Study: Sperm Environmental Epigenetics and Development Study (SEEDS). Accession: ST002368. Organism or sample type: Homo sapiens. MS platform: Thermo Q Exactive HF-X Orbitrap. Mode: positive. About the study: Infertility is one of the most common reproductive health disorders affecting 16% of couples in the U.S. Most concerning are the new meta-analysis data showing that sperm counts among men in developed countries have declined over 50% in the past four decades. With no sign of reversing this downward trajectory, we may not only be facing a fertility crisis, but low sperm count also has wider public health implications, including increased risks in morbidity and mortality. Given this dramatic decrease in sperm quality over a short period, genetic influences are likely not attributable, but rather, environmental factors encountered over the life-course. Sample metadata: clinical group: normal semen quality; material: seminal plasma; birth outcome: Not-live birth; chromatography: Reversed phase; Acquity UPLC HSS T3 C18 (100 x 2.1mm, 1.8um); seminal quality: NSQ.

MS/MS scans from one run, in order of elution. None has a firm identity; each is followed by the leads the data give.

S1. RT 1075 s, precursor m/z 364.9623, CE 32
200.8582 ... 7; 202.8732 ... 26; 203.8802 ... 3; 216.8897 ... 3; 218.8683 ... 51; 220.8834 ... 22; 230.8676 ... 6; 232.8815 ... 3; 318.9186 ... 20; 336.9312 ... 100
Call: Reads as inorganic or metal-containing ion. Confidence 0.80.

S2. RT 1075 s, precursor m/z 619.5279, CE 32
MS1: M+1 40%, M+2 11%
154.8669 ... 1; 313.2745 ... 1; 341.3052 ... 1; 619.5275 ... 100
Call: Likely formula C37H72O5 ([M+Na]+, ion C37H72NaO5+). Likely class: Glycerolipids. A better scan would help confirm this. Confidence 0.89.
Peak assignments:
- m/z 619.5275 precursor
- m/z 341.3052 C21H41O3+
- m/z 313.2745 C19H37O3+

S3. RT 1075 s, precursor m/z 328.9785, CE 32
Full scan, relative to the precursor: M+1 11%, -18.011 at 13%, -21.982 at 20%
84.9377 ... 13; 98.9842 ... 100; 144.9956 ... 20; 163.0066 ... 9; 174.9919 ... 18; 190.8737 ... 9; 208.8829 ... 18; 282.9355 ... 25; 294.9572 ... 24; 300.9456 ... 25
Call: Reads as inorganic or metal-containing ion. Confidence 0.80.
